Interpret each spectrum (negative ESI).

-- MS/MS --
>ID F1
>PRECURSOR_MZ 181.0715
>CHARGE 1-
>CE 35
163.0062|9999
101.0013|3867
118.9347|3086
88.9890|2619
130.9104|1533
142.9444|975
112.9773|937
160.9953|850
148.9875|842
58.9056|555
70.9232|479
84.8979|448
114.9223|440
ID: Ion formula probably C6H13O6-. Much of the strong signal is not assigned to this ion. RT 26.8 min.

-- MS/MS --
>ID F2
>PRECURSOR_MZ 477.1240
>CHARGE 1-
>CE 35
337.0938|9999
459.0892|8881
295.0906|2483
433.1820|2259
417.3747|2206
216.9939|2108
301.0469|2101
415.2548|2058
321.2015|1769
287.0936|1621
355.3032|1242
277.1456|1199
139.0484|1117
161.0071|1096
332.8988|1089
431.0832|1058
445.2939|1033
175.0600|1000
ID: Mass differences fit C2H6O to 431.0832. Ranked ion formulas (unconfirmed): C13H26N4O13P- (58% of fragment height). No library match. RT 24.0 min.

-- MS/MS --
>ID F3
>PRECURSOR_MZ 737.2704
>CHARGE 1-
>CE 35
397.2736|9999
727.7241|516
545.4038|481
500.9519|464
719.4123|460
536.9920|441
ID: Ranked ion formulas (unconfirmed): C41H41N2O11- (35% of fragment height); C28H49O22- (31% of fragment height). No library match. RT 25.1 min.

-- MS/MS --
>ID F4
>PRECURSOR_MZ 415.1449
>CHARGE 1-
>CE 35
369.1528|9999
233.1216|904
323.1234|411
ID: Ranked ion formulas (unconfirmed): C28H19N2O2- (74% of fragment height); C20H23N4O4S- (83% of fragment height). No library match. RT 24.0 min.

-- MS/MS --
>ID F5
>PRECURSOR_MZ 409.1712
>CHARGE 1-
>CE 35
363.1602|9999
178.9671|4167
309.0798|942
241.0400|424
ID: Ion formula probably C17H29O11-. RT 26.4 min.

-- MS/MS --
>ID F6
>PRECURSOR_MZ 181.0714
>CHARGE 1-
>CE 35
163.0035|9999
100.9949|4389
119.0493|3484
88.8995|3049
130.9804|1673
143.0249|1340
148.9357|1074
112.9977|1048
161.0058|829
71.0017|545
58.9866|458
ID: Ion formula probably C6H13O6-. This scan alone may not settle the call. Much of the strong signal is not assigned to this ion. RT 26.5 min.

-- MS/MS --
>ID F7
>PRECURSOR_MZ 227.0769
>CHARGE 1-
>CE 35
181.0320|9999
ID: The ion is C7H15O8-. This scan alone may not settle the call. Much of the strong signal is not assigned to this ion. RT 24.6 min.

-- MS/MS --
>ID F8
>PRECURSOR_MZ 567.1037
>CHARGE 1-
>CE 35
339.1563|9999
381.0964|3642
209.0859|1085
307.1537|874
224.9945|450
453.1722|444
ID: Ranked ion formulas (unconfirmed): C22H23N4O12S- (79% of fragment height). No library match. RT 25.7 min.

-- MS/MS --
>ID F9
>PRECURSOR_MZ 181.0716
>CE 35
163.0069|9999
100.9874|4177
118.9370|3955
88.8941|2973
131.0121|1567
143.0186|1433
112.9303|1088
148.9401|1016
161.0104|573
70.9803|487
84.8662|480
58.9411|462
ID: Ion formula probably C6H13O6-. Much of the strong signal is not assigned to this ion. The spectrum may be mixed. RT 26.4 min.

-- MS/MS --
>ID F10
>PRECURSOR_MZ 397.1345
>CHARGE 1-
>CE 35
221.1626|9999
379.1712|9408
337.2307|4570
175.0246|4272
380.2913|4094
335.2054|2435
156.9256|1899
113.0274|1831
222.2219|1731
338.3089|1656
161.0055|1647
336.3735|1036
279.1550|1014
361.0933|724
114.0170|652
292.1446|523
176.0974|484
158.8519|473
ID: Ion formula probably C15H25O12-. Much of the strong signal is not assigned to this ion. RT 25.7 min.

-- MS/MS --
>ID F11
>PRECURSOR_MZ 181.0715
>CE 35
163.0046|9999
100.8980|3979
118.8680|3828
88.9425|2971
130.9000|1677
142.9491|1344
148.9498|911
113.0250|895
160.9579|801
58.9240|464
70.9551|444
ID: Ion formula probably C6H13O6-. Much of the strong signal is not assigned to this ion. The spectrum may be mixed. RT 25.5 min.

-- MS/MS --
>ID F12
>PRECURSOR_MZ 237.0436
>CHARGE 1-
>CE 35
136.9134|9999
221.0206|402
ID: Reads as inorganic or metal-containing ion. Confidence 0.65. RT 27.2 min.

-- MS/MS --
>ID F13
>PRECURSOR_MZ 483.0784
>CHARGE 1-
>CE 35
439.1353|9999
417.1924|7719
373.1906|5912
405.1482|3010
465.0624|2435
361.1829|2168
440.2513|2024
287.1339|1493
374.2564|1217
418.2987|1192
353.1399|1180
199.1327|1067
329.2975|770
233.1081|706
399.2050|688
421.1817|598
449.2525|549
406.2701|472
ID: Ion formula probably C20H19O14-. Much of the strong signal is not assigned to this ion. RT 25.9 min.

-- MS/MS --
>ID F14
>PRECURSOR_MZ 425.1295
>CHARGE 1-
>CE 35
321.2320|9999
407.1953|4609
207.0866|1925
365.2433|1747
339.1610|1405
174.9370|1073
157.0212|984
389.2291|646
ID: Ion formula probably C16H25O13-. Much of the strong signal is not assigned to this ion. RT 27.4 min.

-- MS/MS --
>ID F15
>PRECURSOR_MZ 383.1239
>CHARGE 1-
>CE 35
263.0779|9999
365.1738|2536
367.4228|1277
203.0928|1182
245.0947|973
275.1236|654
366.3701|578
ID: No confident formula. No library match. RT 25.4 min.

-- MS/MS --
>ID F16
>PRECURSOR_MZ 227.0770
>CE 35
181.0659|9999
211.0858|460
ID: Ion formula probably C7H15O8-. Much of the strong signal is not assigned to this ion. RT 25.3 min.

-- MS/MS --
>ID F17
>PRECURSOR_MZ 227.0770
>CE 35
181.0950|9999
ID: Ion formula probably C7H15O8-. Another ion of the same compound would help confirm this. Much of the strong signal is not assigned to this ion. RT 26.3 min.

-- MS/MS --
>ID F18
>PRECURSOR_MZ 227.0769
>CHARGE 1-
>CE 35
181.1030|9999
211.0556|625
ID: The ion is C7H15O8-. This scan alone may not settle the call. Much of the strong signal is not assigned to this ion. RT 24.7 min.

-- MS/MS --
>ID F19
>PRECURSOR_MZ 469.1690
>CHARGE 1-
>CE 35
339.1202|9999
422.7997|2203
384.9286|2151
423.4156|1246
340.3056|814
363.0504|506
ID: Ranked ion formulas (unconfirmed): C26H29O6S- (31% of fragment height). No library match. RT 24.9 min.

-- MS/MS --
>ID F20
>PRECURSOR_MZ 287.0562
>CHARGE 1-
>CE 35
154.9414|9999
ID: Reads as inorganic or metal-containing ion. Confidence 0.65. RT 26.7 min.

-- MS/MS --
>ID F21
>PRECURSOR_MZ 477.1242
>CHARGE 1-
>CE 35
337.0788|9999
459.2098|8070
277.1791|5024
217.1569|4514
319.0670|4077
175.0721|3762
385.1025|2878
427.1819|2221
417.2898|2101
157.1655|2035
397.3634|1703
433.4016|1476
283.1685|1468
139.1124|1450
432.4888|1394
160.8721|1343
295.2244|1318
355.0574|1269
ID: Ion formula probably C19H25O14-. Much of the strong signal is not assigned to this ion. RT 25.6 min.

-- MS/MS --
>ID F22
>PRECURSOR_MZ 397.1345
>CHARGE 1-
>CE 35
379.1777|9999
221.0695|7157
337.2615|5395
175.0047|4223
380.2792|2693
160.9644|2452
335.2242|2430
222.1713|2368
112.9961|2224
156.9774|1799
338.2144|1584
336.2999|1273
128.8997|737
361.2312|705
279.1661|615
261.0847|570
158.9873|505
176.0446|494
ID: Ion formula probably C15H25O12-. Much of the strong signal is not assigned to this ion. RT 25.3 min.

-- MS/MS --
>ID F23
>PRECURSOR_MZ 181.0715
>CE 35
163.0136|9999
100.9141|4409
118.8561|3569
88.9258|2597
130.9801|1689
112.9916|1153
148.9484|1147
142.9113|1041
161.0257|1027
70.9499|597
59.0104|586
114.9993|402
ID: Ion formula probably C6H13O6-. Much of the strong signal is not assigned to this ion. RT 25.5 min.

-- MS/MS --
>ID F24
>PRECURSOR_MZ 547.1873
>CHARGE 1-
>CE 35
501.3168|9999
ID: Ion formula probably C20H35O17-. Much of the strong signal is not assigned to this ion. RT 25.2 min.

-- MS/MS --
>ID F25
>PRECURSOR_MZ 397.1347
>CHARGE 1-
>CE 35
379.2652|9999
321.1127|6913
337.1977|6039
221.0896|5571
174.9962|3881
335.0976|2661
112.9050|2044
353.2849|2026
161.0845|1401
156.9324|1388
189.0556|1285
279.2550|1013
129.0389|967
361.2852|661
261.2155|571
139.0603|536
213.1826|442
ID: Ion formula probably C15H25O12-. Much of the strong signal is not assigned to this ion. RT 25.1 min.

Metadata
Listed for the study as a whole: Petroselinum crispum, blank sample
Acquired on: LTQ-FT (Thermo Fisher Scientific)
Sample: organism: Petroselinum crispum; tissue: root; cultivar: Paramount
Data set: LC-MS analysis of parsley
